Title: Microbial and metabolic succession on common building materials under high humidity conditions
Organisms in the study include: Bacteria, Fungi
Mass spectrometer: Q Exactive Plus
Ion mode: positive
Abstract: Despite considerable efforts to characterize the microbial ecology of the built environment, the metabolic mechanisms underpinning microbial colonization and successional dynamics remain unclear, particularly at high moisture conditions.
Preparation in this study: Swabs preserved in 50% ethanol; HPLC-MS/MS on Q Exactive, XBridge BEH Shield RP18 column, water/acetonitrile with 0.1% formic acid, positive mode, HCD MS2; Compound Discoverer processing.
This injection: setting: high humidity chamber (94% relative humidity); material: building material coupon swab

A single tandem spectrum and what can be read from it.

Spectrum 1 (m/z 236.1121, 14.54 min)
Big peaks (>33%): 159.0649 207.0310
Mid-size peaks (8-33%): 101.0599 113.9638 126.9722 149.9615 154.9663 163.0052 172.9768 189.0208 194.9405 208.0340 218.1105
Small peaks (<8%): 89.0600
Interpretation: Ion C9H18NO6+, likely [M+NH4]+ of C9H14O6; structure open. Much of the strong signal is not assigned to this ion.
